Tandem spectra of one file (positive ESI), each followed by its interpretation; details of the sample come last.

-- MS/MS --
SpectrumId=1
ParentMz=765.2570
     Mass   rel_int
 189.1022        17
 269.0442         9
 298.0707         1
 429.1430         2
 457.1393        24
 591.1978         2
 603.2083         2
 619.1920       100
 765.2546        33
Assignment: Composition C34H46NaO18+; not identified further. A better scan would help confirm this. RT = 241 s

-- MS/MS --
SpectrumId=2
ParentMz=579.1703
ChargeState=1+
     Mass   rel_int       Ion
  57.0610         1
  69.9353         1
  82.9177         2
  85.0289         4 C4H5O2+
 147.0446         2
 167.0703         3
 175.0743         2
 255.0650        24 C15H11O4+
 269.0814         2
 271.0602       100 C15H11O5+
 285.0749         8 C16H13O5+
 334.9189         2
 387.1442         2
 387.9260         2
 433.1130        36 C21H21O10+
Assignment: Tentatively Isorhoifolin, CC1OC(OCC2OC(Oc3cc(O)c4c(=O)cc(-c5ccc(O)cc5)oc4c3)C(O)C(O)C2O)C(O)C(O)C1O or a related isomer (C27H30O14, [M+H]+). RT = 245 s

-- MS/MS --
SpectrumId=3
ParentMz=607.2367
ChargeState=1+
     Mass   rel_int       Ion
  79.0103         2
 131.0492        19  C9H7O+
 161.0601         3 C10H9O2+
 163.0752         8 C10H11O2+
 233.2019         5
 271.0602         5 C15H11O5+
 287.9554         2
 444.1757         4 C22H29NaO8+•
 445.1822        29 C22H30NaO8+
 607.2379       100 C28H40NaO13+ (precursor)
Assignment: Likely formula C28H40O13 ([M+Na]+, ion C28H40NaO13+). This ion alone may not settle the call. RT = 251 s

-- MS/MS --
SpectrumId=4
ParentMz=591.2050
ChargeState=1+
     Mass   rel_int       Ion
  87.0444         6 C4H7O2+
  89.0602        37 C4H9O2+
 133.0859        23 C6H13O3+
 163.1118         9 C11H15O+
 177.1118         6 C8H17O4+
 207.1489        15
 215.0667         4
 232.0701         8 C11H13NaO4+•
 255.0656        24 C15H11O4+
 256.0693         4
 283.0612        22 C16H11O5+
 326.9969         5 C10H8NaO11+
 328.9969         4
 351.1053         7 C15H20NaO8+
 394.1230         4 C17H23NaO9+•
 417.1169         6
 429.1548         5 C23H25O8+
 591.2058       100 C27H36NaO13+ (precursor)
Assignment: Tentative composition C27H36NaO13+. RT = 258 s

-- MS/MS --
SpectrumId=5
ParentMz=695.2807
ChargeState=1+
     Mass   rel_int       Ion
 148.1123         9 C10H14N+
 164.0745         1
 164.1431         5 C11H18N+
 190.1222         1
 205.1694         4
 207.1492       100 C12H19N2O+
 223.1803         2
 249.1597        46 C14H21N2O2+
 261.0290         1
 285.0756        91 C16H13O5+
 295.0591         2
 353.1018         3
 403.9899         1
 411.2134         8 C20H31N2O7+
 515.1554         2
 636.2437        11 C34H38NO11+ (C2H5NO lost)
 649.7789         1
 695.2806        86 C36H43N2O12+ (precursor)
Assignment: Tentative composition C36H43N2O12+. This ion alone may not settle the call. RT = 260 s

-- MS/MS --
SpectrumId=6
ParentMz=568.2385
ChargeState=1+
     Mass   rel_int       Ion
 161.0595         5 C10H9O2+
 167.0703       100 C9H11O3+
 175.0753        22 C11H11O2+
 179.0702        13 C10H11O3+
 187.0753        12 C12H11O2+
 191.0703        14 C11H11O3+
 193.0858         3
 199.0753         4 C13H11O2+
 205.0858         7 C12H13O3+
 209.0807         4 C11H13O4+
 217.0859         4
 281.1170         5 C18H17O3+
 309.1122        10 C19H17O4+
 321.1121         4
 341.1382        28 C20H21O5+
 353.1381        10
 359.1486        13 C20H23O6+
 371.1487        14 C21H23O6+
Assignment: Tentatively Scorzonoside, COc1cc(C2Oc3c(OC)cc(C=CCO)cc3C2CO)cc(OC)c1OC1OC(CO)C(O)C(O)C1O or a related isomer (C27H34O12, [M+NH4]+). RT = 265 s.
Possible structures for C27H34O12 [M+NH4]+ (probability): Scorzonoside, COc1cc(C2Oc3c(OC)cc(C=CCO)cc3C2CO)cc(OC)c1OC1OC(CO)C(O)C(O)C1O: 13% | COc1cc(C2Oc3c(OC)cc(C=CCO)cc3C2COC2OC(CO)C(O)C(O)C2O)cc(OC)c1O: 4% | something else: 83%

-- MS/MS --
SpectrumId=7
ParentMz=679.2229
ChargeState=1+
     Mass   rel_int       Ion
  69.0341         2
  85.0290        10 C4H5O2+
  97.0288         2
 127.0391         3
 145.0492         2
 283.0598         2
 295.0602         5 C17H11O5+
 337.1068       100 C20H17O5+
 355.1163         1
 361.1076         1
 379.1175         4
 445.1122         4
 499.1599        83 C26H27O10+
 517.1713         2
Assignment: Tentatively Luteone 4',7-O-diglucoside, CC(C)=CCc1c(OC2OC(CO)C(O)C(O)C2O)cc2occ(-c3ccc(OC4OC(CO)C(O)C(O)C4O)cc3O)c(=O)c2c1O or a related isomer (C32H38O16, [M+H]+). Likely class: Isoflavonoids. RT = 266 s

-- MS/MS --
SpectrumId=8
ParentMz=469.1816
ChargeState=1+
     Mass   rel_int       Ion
  81.0340        12  C5H5O+
  83.0498         6  C5H7O+
  99.0445         5 C5H7O2+
 109.0287         6 C6H5O2+
 175.0867         4 C10H11N2O+
 191.0814        61 C10H11N2O2+
 271.1071         5 C15H15N2O3+
 289.1181        20 C15H17N2O4+
 307.1286       100 C15H19N2O5+
 325.1393        93 C15H21N2O6+
 331.1285        19 C17H19N2O5+
 349.1391        16 C17H21N2O6+
 371.1595         5 C20H23N2O5+ (CH6O5 lost)
 389.1704         8 C20H25N2O6+ (CH4O4 lost)
 397.1393        15 C21H21N2O6+ (H8O4 lost)
 415.1498        26 C21H23N2O7+ (3 H2O lost)
 433.1604        26 C21H25N2O8+ (2 H2O lost)
 451.1711        26 C21H27N2O9+ (H2O lost)
Assignment: Tentative composition C21H29N2O10+. RT = 267 s

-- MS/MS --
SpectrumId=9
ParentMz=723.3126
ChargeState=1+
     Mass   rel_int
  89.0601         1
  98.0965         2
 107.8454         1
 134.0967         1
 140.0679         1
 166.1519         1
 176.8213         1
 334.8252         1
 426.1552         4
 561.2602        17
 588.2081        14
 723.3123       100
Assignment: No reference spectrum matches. Tentative formulas, best first: C38H47N2O12+ 0.19. Losses from the precursor: C6H10O5 to 561.2602. Low-mass fragments fit 134.0967 C9H12N+, 98.0965 C6H12N+, 89.0601 C4H9O2+. RT = 270 s

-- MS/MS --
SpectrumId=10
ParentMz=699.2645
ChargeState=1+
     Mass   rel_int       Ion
 131.0492        28  C9H7O+
 137.0597        47 C8H9O2+
 161.0599        23 C10H9O2+
 163.0753        22 C10H11O2+
 175.0752        17 C11H11O2+
 179.0705         7 C10H11O3+
 187.0752        52 C12H11O2+
 199.0753        25 C13H11O2+
 277.0845        11
 279.1010        13 C18H15O3+
 289.0848         8
 291.0992        10
 293.1167        17 C19H17O3+
 297.1119         8 C18H17O4+
 309.1117       100 C19H17O4+
 311.1273        25 C19H19O4+
 321.1118        58 C20H17O4+
 323.1283        10 C20H19O4+
Assignment: Likely formula C36H42O14 ([M+H]+, ion C36H43O14+). RT = 272 s

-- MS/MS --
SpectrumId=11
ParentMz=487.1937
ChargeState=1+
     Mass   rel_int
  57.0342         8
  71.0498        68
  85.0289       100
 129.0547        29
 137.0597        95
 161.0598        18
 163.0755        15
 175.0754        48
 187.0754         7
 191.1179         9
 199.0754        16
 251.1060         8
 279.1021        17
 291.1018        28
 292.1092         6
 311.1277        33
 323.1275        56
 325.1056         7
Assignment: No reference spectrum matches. No formula scored well. Low-mass fragments fit 129.0547 C6H9O3+, 85.0289 C4H5O2+. RT = 274 s

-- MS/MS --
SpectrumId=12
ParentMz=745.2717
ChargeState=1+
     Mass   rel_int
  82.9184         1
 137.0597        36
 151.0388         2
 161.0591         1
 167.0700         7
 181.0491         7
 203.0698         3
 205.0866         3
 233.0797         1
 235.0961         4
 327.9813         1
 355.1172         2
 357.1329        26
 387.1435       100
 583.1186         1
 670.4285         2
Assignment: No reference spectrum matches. Tentative formulas, best first: C38H41N4O12+ 0.23. RT = 276 s

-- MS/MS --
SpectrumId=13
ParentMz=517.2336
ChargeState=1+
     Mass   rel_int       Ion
  98.0967         2 C6H12N+
 112.0760         2 C6H10NO+
 134.0963         2 C9H12N+
 137.0596         1
 177.0555         1 C10H9O3+
 201.0545         1 C12H9O3+
 247.1803        14 C15H23N2O+
 269.0828         1
 325.1053         1
 337.1052         1
 352.1170         1 C20H18NO5+
 355.1174         1 C20H19O6+
 364.1178        22 C21H18NO5+
 382.1283         8 C21H20NO6+
 499.1587         1
 499.2238         6 C30H31N2O5+ (H2O lost)
 517.2335       100 C30H33N2O6+ (precursor)
Assignment: Tentative composition C30H33N2O6+. RT = 279 s

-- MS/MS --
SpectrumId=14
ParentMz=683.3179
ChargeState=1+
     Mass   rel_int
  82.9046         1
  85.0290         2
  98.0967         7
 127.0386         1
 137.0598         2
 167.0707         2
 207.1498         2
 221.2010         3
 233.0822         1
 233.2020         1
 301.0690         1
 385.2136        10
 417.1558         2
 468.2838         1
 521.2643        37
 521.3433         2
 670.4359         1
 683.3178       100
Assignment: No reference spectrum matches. No formula scored well. Losses from the precursor: C6H10O5 to 521.2643. Low-mass fragments fit 167.0707 C9H11O3+, 98.0967 C6H12N+. RT = 279 s

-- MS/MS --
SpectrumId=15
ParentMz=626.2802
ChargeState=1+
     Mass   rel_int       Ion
  97.0287        15 C5H5O2+
 106.0292        18
 124.0396        30
 137.0598        20 C8H9O2+
 167.0706        32 C9H11O3+
 173.0599        20 C11H9O2+
 177.0548        18 C10H9O3+
 191.0701        70 C11H11O3+
 205.0861       100 C12H13O3+
 208.1176        14 C8H18NO5+
 209.0809        47 C11H13O4+
 217.0861        27 C13H13O3+
 235.0966        23 C13H15O4+
 250.0711        15 C12H12NO5+
 265.1071        20 C14H17O5+
 268.0813        51 C12H14NO6+
 272.0634        14
 383.1493        19
Assignment: Tentative composition C30H44NO13+. RT = 280 s

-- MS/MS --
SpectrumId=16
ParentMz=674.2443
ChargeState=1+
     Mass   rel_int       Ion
  93.0340         5  C6H5O+
 106.0293         9 C6H4NO+
 124.0396        15 C6H6NO2+
 133.0285         5 C8H5O2+
 149.0597        17 C9H9O2+
 153.0910         6 C9H13O2+
 165.0544         5 C9H9O3+
 177.0546        24 C10H9O3+
 181.0860        21 C10H13O3+
 191.0703        35 C11H11O3+
 209.0809       100 C11H13O4+
 250.0709        10 C12H12NO5+
 268.0814        27 C12H14NO6+
 339.1227         6 C20H19O5+
 341.1385         6 C20H21O5+
 487.0322         7
 608.2119         5 C32H34NO11+ (CH6O3 lost)
 626.2232        12 C32H36NO12+ (CH4O2 lost)
Assignment: Likely formula C33H39NO14 ([M+H]+, ion C33H40NO14+). RT = 280 s

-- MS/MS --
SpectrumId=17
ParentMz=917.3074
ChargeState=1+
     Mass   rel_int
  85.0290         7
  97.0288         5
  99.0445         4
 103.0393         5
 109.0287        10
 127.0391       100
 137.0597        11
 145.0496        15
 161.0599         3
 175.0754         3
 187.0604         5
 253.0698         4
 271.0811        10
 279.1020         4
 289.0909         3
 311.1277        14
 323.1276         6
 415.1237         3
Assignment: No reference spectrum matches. No formula scored well. Low-mass fragments fit 145.0496 C6H9O4+, 127.0391 C6H7O3+, 109.0287 C6H5O2+, 103.0393 C4H7O3+, 85.0290 C4H5O2+. RT = 282 s

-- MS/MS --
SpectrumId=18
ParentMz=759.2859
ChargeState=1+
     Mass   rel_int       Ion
 153.0546        50 C8H9O3+
 161.0599         3
 167.0704        14 C9H11O3+
 175.0753         4 C11H11O2+
 177.0543         4 C10H9O3+
 187.0750         6 C12H11O2+
 191.0706         4 C11H11O3+
 209.0808        12 C11H13O4+
 216.0779         7
 229.0855         6 C14H13O3+
 279.1016         6 C18H15O3+
 307.0964        41 C19H15O4+
 309.1116         6 C19H17O4+
 319.0965         5 C20H15O4+
 323.1290         5 C20H19O4+
 339.1227       100 C20H19O5+
 341.1377        12 C20H21O5+
 351.1224        20 C21H19O5+
Assignment: Tentative composition C38H47O16+. RT = 285 s

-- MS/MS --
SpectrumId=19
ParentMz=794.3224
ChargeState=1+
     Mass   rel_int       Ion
 149.0595         5 C9H9O2+
 153.0547        96 C8H9O3+
 167.0701        11 C9H11O3+
 177.0544        12 C10H9O3+
 181.0859         9 C10H13O3+
 209.0808        58 C11H13O4+
 216.0774         7
 247.0966         8 C14H15O4+
 307.0964        29 C19H15O4+
 325.1070        55 C19H17O5+
 339.1226        89 C20H19O5+
 340.1296         7
 341.1372        11
 351.1226        10 C21H19O5+
 357.1331       100 C20H21O6+
 369.1332        16 C21H21O6+
 370.1419         6
 387.1438         6 C21H23O7+
Assignment: Tentatively COc1cc(C(O)C(CO)Oc2c(OC)cc(C3OC(c4cc(OC)c(O)c(OC)c4)C4COCC34)cc2OC)ccc1OC1OC(CO)C(O)C(O)C1O or a related isomer (C38H48O17, [M+NH4]+). RT = 286 s

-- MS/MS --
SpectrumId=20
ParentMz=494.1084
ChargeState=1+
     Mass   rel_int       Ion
 150.0546         8 C8H8NO2+
 208.0606         9 C10H10NO4+
 257.0444        10 C14H9O5+
 269.0443        22 C15H9O5+
 297.0389         8 C16H9O6+
 298.0468        30 C16H10O6+•
 299.0549       100 C16H11O6+
 391.0799         7
 400.0815        11 C23H14NO6+ (C2H6O4 lost)
 403.0805        10 C23H15O7+ (C2H5NO3 lost)
 418.0918        88 C23H16NO7+ (C2H4O3 lost)
 419.0770         9 C23H15O8+ (C2H5NO2 lost)
 420.1071         7 C23H18NO7+ (C2H2O3 lost)
 446.0870        35 C24H16NO8+ (CH4O2 lost)
 447.0703        36 C24H15O9+ (CH5NO lost)
 448.1023        27 C24H18NO8+ (CH2O2 lost)
 464.0977        95 C24H18NO9+ (CH2O lost)
 494.1082        85 C25H20NO10+ (precursor)
Assignment: Tentative composition C25H20NO10+. RT = 289 s

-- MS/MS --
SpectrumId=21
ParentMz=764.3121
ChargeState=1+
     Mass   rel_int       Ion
 153.0546       100 C8H9O3+
 167.0703        10 C9H11O3+
 175.0747         3
 179.0700         3
 187.0752         3
 191.0701         3
 216.0781         6
 229.0857         3
 247.0963         9 C14H15O4+
 297.1116         4
 307.0963        18 C19H15O4+
 325.1069        68 C19H17O5+
 339.1227        58 C20H19O5+
 341.1381         9 C20H21O5+
 351.1228         8 C21H19O5+
 357.1330        88 C20H21O6+
 369.1329        14 C21H21O6+
 387.1440         9 C21H23O7+
Assignment: Tentatively COc1cc(C(O)C(CO)Oc2c(OC)cc(C3Oc4c(OC)cc(C=CCO)cc4C3COC3OC(CO)C(O)C(O)C3O)cc2OC)ccc1O or a related isomer (C37H46O16, [M+NH4]+). RT = 289 s.
Possible structures for C37H46O16 [M+NH4]+ (probability): COc1cc(C(O)C(CO)Oc2c(OC)cc(C3Oc4c(OC)cc(C=CCO)cc4C3COC3OC(CO)C(O)C(O)C3O)cc2OC)ccc1O: 13% | COc1cc(C(O)C(CO)Oc2c(OC)cc(C3Oc4c(OC)cc(C=CCO)cc4C3CO)cc2OC)ccc1OC1OC(CO)C(O)C(O)C1O (in silico): 3% | something else: 84%

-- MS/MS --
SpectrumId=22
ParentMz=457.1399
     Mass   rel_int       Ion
 160.0757         1
 189.1021        59 C11H13N2O+
 213.0544         1
 241.0492         4 C14H9O4+
 269.0443        24 C15H9O5+
 270.0758         3 C15H12NO4+
 298.0708         7 C16H12NO5+
 385.1552         1
 401.1494         2
 429.1443        16 C25H21N2O5+ (CO lost)
 457.1391       100 C26H21N2O6+ (precursor)
Assignment: Tentative composition C26H21N2O6+. RT = 291 s

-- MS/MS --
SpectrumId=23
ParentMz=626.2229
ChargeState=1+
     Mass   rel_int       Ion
 106.0291         6 C6H4NO+
 124.0394        11 C6H6NO2+
 137.0597        45 C8H9O2+
 149.0598         8 C9H9O2+
 161.0596        23 C10H9O2+
 175.0753        23 C11H11O2+
 187.0754        10 C12H11O2+
 205.0857         3
 247.0755         3
 250.0710         6 C12H12NO5+
 251.1067        11 C17H15O2+
 268.0814        17 C12H14NO6+
 279.1014        34 C18H15O3+
 311.1276       100 C19H19O4+
 323.1275        13 C20H19O4+
 329.1389         4 C19H21O5+
 341.1378         6 C20H21O5+
 578.2019        12 C31H32NO10+ (CH4O2 lost)
Assignment: Likely formula C32H35NO12 ([M+H]+, ion C32H36NO12+). RT = 294 s

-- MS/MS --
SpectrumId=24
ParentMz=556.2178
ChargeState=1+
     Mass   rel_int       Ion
  84.0813        12 C5H10N+
 144.1020         5 C7H14NO2+
 269.0807       100 C16H13O4+
 270.1335         3
 288.1440        14 C13H22NO6+
 556.2177        60 C29H34NO10+ (precursor)
Assignment: Tentatively COc1ccc(-c2coc3cc(OC4OC(COC(=O)CC5CCNCC5)C(O)C(O)C4O)ccc3c2=O)cc1 or a related isomer (C29H33NO10, [M+H]+). Likely class: Isoflavonoids. RT = 295 s.
Possible structures for C29H33NO10 [M+H]+ (probability): COc1ccc(-c2coc3cc(OC4OC(COC(=O)CC5CCNCC5)C(O)C(O)C4O)ccc3c2=O)cc1: 55% | something else: 45%

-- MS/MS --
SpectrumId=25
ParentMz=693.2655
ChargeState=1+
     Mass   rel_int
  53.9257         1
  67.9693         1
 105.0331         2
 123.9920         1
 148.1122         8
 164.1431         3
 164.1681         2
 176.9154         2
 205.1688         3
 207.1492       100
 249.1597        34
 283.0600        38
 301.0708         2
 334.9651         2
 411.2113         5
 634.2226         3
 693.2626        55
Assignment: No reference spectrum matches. Tentative formulas, best first: C36H41N2O12+ 0.32. Low-mass fragments fit 148.1122 C10H14N+. RT = 296 s

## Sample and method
Sample origin: Baptisia tinctoria
Instrument: Orbitrap Fusion
This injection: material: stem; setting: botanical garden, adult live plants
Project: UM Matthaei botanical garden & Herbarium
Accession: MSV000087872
